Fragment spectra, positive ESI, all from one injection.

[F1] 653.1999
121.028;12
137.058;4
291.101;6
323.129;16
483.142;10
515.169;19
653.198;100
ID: Ranked ion formulas (unconfirmed): C37H33O11+ (score 0.18, explains 100%). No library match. Observed at 5.7 min.

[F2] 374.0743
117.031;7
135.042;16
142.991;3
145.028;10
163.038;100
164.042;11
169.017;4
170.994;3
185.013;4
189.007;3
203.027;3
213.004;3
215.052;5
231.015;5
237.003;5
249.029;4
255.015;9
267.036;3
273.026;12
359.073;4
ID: Ranked ion formulas (unconfirmed): C13H17N3O8P+ (score 0.27, explains 97%). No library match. Observed at 2.1 min.

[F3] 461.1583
121.027;100 <C7H5O2+>
122.031;8
137.059;3
149.061;3
231.082;7
232.084;3
248.080;7
259.075;8 <C18H11O2+>
260.076;4
261.090;4 <C18H13O2+>
263.106;19 <C18H15O2+>
264.107;4
273.092;3
276.075;9
277.081;6 <C18H13O3+>
280.106;3
291.101;62 <C19H15O3+>
292.105;15
293.081;7 <C18H13O4+>
308.100;11
323.126;46 <C20H19O4+>
324.129;12
ID: C27H25O7+; most likely C27H24O7 as [M+H]+. No structure assigned. Confidence 0.82. Observed at 5.5 min.

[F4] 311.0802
92.050;11 <C6H6N+ (piece *c1ccc(N)cc1)>
108.043;36
110.058;3
126.064;3
127.050;4
141.051;7
154.059;11 <C6H8N3O2+ (piece *Nc1cc(OC)nc(OC)n1)>
155.069;9 <C8H11O3+>
156.010;31 <C6H6NO2S+ (piece *S(=O)(=O)c1ccc(N)cc1)>
156.076;100 <C6H10N3O2+ (piece *Nc1cc(OC)nc(OC)n1)>
157.078;5
173.057;10
218.021;9 <C6H8N3O4S+ (piece *S(=O)(=O)Nc1cc(OC)nc(OC)n1)>
230.081;4
245.100;7 <C12H13N4O2+ loss of H2O2S>
311.081;8 <precursor>
ID: Likely Sulfadimethoxine, COc1cc(NS(=O)(=O)c2ccc(N)cc2)nc(OC)n1 (C12H14N4O4S, [M+H]+). Class: Benzene and substituted derivatives. Confidence 0.78. Observed at 4.4 min.
Chance of each structure for C12H14N4O4S [M+H]+: 0.78 Sulfadimethoxine, COc1cc(NS(=O)(=O)c2ccc(N)cc2)nc(OC)n1; 0.09 sulphamoprine, COc1cc(OC)nc(NS(=O)(=O)c2ccc(N)cc2)n1; 0.05 Sulfadoxine, COc1ncnc(NS(=O)(=O)c2ccc(N)cc2)c1OC; 0.08 none of these

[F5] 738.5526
184.073;2
595.475;12 <C32H67O9+>
596.474;4
597.480;3
601.512;2
738.550;100 <precursor>
ID: Likely the lipid HexCer 34:1;O3 (C40H77NO9, [M+Na]+). Another ion of the same compound would help confirm this. Confidence 0.84. Observed at 9.8 min.

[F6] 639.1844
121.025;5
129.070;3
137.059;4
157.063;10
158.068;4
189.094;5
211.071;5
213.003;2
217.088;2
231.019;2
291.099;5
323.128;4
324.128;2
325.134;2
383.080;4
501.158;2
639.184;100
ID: By mass alone: 129.070 C10H9+. Ranked ion formulas (unconfirmed): C28H35N2O13S+ (score 0.11, explains 100%). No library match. Observed at 5.6 min.

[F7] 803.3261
83.049;41 <C5H7O+>
291.120;100
292.125;13
293.135;4
313.104;37
314.108;9
331.115;5
413.155;37
414.163;12
ID: Ion formula probably C42H52NaO14+. A better scan would help confirm this. Confidence 0.89. Observed at 7.6 min.
Chance of each structure for C21H26O7 [2M+Na]+: 0.30 CC=C(C)C(=O)OC(C)C(OC(=O)C(C)=CC)c1cc(OC)c2c(c1)OCO2; 0.70 none of these

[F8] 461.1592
121.028;24 <C7H5O2+>
137.059;63 <C8H9O2+>
138.062;8
161.058;33 <C10H9O2+>
171.077;6
199.073;24 <C13H11O2+>
203.085;16 <C16H11+>
230.247;34
231.080;27 <C17H11O+>
231.252;6
232.084;12
248.079;9
259.073;39 <C18H11O2+>
260.082;27
263.104;21 <C18H15O2+>
264.110;9
276.076;23
277.082;7
291.100;100 <C19H15O3+>
292.105;32
293.081;7 <C18H13O4+>
323.129;18 <C20H19O4+>
ID: C27H25O7+; most likely C27H24O7 as [M+H]+. No structure assigned. Confidence 0.75. Observed at 6.1 min.

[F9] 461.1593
121.028;22 <C7H5O2+>
122.034;6
137.058;97 <C8H9O2+>
138.063;7
161.058;30 <C10H9O2+>
199.074;27 <C13H11O2+>
203.083;11 <C16H11+>
231.080;37 <C17H11O+>
232.086;11
248.081;14
259.073;34 <C18H11O2+>
260.081;26
261.085;7
263.105;28 <C18H15O2+>
264.110;7
276.077;24
277.082;11
291.100;100 <C19H15O3+>
292.106;27
293.110;7
308.104;10
323.128;18 <C20H19O4+>
ID: C27H25O7+; most likely C27H24O7 as [M+H]+. No structure assigned. Confidence 0.76. Observed at 6.2 min.

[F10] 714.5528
233.226;5 <C17H29+>
245.226;3
250.253;10 <C17H32N+>
262.252;100 <C18H32N+>
263.255;16
264.264;2
272.258;4 <C16H34NO2+>
280.263;10 <C18H34NO+>
281.267;3
504.476;8 <C33H62NO2+>
505.479;2
516.478;20 <C34H62NO2+>
517.480;8
518.490;5 <C34H64NO2+>
534.488;14 <C34H64NO3+>
535.493;7
575.518;2
696.542;6 <C40H74NO8+ loss of H2O>
697.545;3
ID: Tentatively the lipid HexCer 34:2;O3 (C40H75NO9, [M+H]+). Confidence 0.53. Observed at 9.9 min.

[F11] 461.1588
121.027;40 <C7H5O2+>
137.058;58 <C8H9O2+>
146.070;6
161.058;31 <C10H9O2+>
199.073;21 <C13H11O2+>
203.085;8 <C16H11+>
231.078;23 <C17H11O+>
232.083;11
248.077;13
259.073;29 <C18H11O2+>
260.081;26
263.106;25 <C18H15O2+>
276.076;20
277.083;10 <C18H13O3+>
291.100;100 <C19H15O3+>
292.106;34
293.079;7 <C18H13O4+>
308.104;8
323.125;26 <C20H19O4+>
324.128;7
429.132;19 <C26H21O6+ loss of CH4O>
430.137;6
ID: C27H25O7+; most likely C27H24O7 as [M+H]+. No structure assigned. Confidence 0.75. Observed at 6.3 min.

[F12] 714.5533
233.226;4
245.224;4 <C18H29+>
250.253;10 <C17H32N+>
251.255;2
262.252;100 <C18H32N+>
263.255;21
272.257;7 <C16H34NO2+>
280.262;13 <C18H34NO+>
504.478;6 <C33H62NO2+>
505.481;2
516.477;25 <C34H62NO2+>
517.480;9
518.493;6 <C34H64NO2+>
534.488;18 <C34H64NO3+>
535.492;7
696.542;8 <C40H74NO8+ loss of H2O>
697.547;3
ID: Tentatively the lipid HexCer 34:2;O3 (C40H75NO9, [M+H]+). Confidence 0.53. Observed at 9.9 min.

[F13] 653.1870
121.028;100 <C7H5O2+>
122.033;14
159.051;4
161.058;12 <C10H9O2+>
162.067;47
163.071;6
177.060;5
217.046;4 <C12H9O4+>
291.067;11 <C11H15O9+>
295.098;5 <C11H19O9+>
305.077;5 <C19H13O4+>
309.069;3
323.090;13 <C19H15O5+>
323.129;5
324.093;5
ID: Ion formula probably C33H33O14+. Confidence 0.80. Observed at 5.1 min.

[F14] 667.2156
121.027;8 <C7H5O2+>
131.050;3
133.064;4
147.043;32 <C9H7O2+>
147.080;5 <C10H11O+>
151.075;6 <C9H11O2+>
157.064;4 <C11H9O+>
161.059;25 <C10H9O2+>
162.062;5
163.073;4 <C8H12NaO2+>
175.074;13 <C11H11O2+>
179.069;46 <C10H11O3+>
180.072;5
189.089;7
207.100;100 <C12H15O3+>
208.103;10
229.081;3
291.100;7
292.105;3
323.124;3
367.116;3
667.218;7 <precursor>
ID: C36H36NaO11+; most likely C36H36O11 as [M+Na]+. No structure assigned. Confidence 0.79. Observed at 6.6 min.
Chance of each structure for C36H36O11 [M+Na]+: 0.45 Quiquesetinerviusin c, CCOC(c1ccc(O)c(OC)c1)C(COC(=O)c1ccc(O)cc1)Oc1ccc(C=CCOC(=O)c2ccc(O)cc2)cc1OC; 0.55 none of these

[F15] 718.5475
248.239;9
258.243;6 <C15H32NO2+>
262.252;15 <C18H32N+>
263.237;10 <C18H31O+>
266.248;10 <C17H32NO+>
268.264;4 <C17H34NO+>
280.263;26 <C18H34NO+>
281.265;8
284.259;6 <C17H34NO2+>
298.274;15 <C18H36NO2+>
299.279;3
502.470;6
520.471;24 <C33H62NO3+>
521.471;7 <C37H61O+>
538.484;100 <C33H64NO4+>
539.485;38
540.484;11
556.494;40 <C33H66NO5+>
557.503;18
577.518;13 <C37H69O4+>
ID: Tentatively the lipid HexCer 33:1;O4 (C39H75NO10, [M+H]+). Confidence 0.62. Observed at 9.3 min.

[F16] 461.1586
121.028;74 <C7H5O2+>
122.031;6
133.063;6 <C9H9O+>
137.058;53 <C8H9O2+>
138.062;6
161.058;22 <C10H9O2+>
199.074;17 <C13H11O2+>
203.084;8 <C16H11+>
231.079;18 <C17H11O+>
232.085;8
248.082;17
259.073;25 <C18H11O2+>
260.081;24
263.106;27 <C18H15O2+>
276.078;20
277.082;10 <C18H13O3+>
291.101;100 <C19H15O3+>
292.106;33
293.080;11 <C18H13O4+>
308.102;11
323.128;37 <C20H19O4+>
324.128;6
ID: C27H25O7+; most likely C27H24O7 as [M+H]+. No structure assigned. Confidence 0.80. Observed at 5.4 min.

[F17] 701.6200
105.068;4
117.070;2
131.084;5 <C10H11+>
145.100;3
355.299;10 <C25H39O+>
356.302;3
367.299;3
384.325;100 <C26H42NO+>
385.329;30
386.332;4
401.352;47 <C26H45N2O+>
402.357;12
403.358;2
665.597;23 <C44H77N2O2+ loss of 2 H2O>
666.603;13
667.604;3
ID: Ion formula probably C44H81N2O4+. Class: Fatty Acyls. Confidence 0.67. Observed at 9.6 min.
Chance of each structure for C44H80N2O4 [M+H]+: 0.28 CCCCCCC(O)CCCCCCCCCCC(=O)NCc1cccc(CNC(=O)CCCCCCCCCCC(O)CCCCCC)c1; 0.17 CCCCCCC(O)CCCCCCCCCCC(=O)NCc1ccc(CNC(=O)CCCCCCCCCCC(O)CCCCCC)cc1; 0.03 CCCCCCCC(O)CCCCCCCCCC(=O)NCc1cccc(CNC(=O)CCCCCCCCCC(O)CCCCCCC)c1; 0.52 none of these

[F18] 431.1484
107.049;45 <C7H7O+>
119.085;17 <C9H11+>
121.028;12 <C7H5O2+>
131.048;39 <C9H7O+>
133.064;31 <C9H9O+>
135.079;9 <C9H11O+>
187.072;9 <C12H11O2+>
191.082;5
199.075;11 <C13H11O2+>
205.101;10 <C16H13+>
215.084;12 <C17H11+>
216.088;8
218.070;8
231.019;5
233.094;55 <C17H13O+>
244.086;6
261.090;100 <C18H13O2+>
262.096;22
265.126;5
278.095;16
293.119;28
294.115;6
ID: C26H23O6+; most likely C26H22O6 as [M+H]+. No structure assigned. Confidence 0.76. Observed at 6.3 min.

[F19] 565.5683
281.294;14 <C18H37N2+>
282.278;89 <C18H36NO+>
283.283;16
299.304;23 <C18H39N2O+>
309.324;15 <C20H41N2+>
310.311;100 <C20H40NO+>
311.313;15
327.337;30 <C20H43N2O+>
328.338;6
565.569;11 <precursor>
ID: Tentatively N-[2-(hexadecanoylamino)ethyl]octadecanamide, CCCCCCCCCCCCCCCCCC(=O)NCCNC(=O)CCCCCCCCCCCCCCC or a related isomer (C36H72N2O2, [M+H]+). Class: Fatty Acyls. Confidence 0.52. Observed at 9.2 min.
Chance of each structure for C36H72N2O2 [M+H]+: 0.43 N-[2-(hexadecanoylamino)ethyl]octadecanamide, CCCCCCCCCCCCCCCCCC(=O)NCCNC(=O)CCCCCCCCCCCCCCC; 0.57 none of these

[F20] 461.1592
121.027;14 <C7H5O2+>
133.064;5 <C9H9O+>
137.058;81 <C8H9O2+>
138.062;7
161.058;30 <C10H9O2+>
199.074;23 <C13H11O2+>
203.084;12 <C16H11+>
231.079;30 <C17H11O+>
232.086;11
248.081;14
259.074;34 <C18H11O2+>
260.081;31
261.085;7
263.106;27 <C18H15O2+>
264.109;6
276.076;22
277.083;10 <C18H13O3+>
291.100;100 <C19H15O3+>
292.106;31
293.109;5
308.103;7
323.127;19 <C20H19O4+>
ID: C27H25O7+; most likely C27H24O7 as [M+H]+. No structure assigned. Confidence 0.76. Observed at 6.3 min.

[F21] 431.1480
121.029;13 <C7H5O2+>
122.033;6
131.048;7 <C9H7O+>
137.059;100 <C8H9O2+>
138.061;7
161.057;24 <C10H9O2+>
162.067;15
169.064;30 <C12H9O+>
203.083;8 <C16H11+>
205.100;24 <C16H13+>
206.102;7
215.084;17 <C17H11+>
216.086;6
218.073;9
219.076;11
233.095;45 <C17H13O+>
234.100;12
247.075;5 <C17H11O2+>
261.088;89 <C18H13O2+>
262.096;17
265.122;9 <C18H17O2+>
293.114;18 <C19H17O3+>
ID: C26H23O6+; most likely C26H22O6 as [M+H]+. No structure assigned. Confidence 0.80. Observed at 6.4 min.
Chance of each structure for C26H22O6 [M+H]+: 0.13 C=C1c2cc(C=CCOC(=O)c3ccc(O)cc3)ccc2OC1c1ccc(O)c(OC)c1 (in silico); 0.87 none of these

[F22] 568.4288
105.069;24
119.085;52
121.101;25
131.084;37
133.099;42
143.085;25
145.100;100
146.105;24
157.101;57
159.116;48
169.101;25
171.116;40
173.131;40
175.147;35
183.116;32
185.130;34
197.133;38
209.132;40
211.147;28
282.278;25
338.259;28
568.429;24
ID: By mass alone: 171.116 C13H15+, 157.101 C12H13+, 143.085 C11H11+, 121.101 C9H13+, 119.085 C9H11+, 105.069 C8H9+. Formula: undetermined. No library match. Observed at 9.7 min.

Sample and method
Source given for the study: food metagenome
Instrument: maXis
Method: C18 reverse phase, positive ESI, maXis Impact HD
Material: food
Extract: ethanol-water
Data set: GFOP - Food - Plate1-26;28
MassIVE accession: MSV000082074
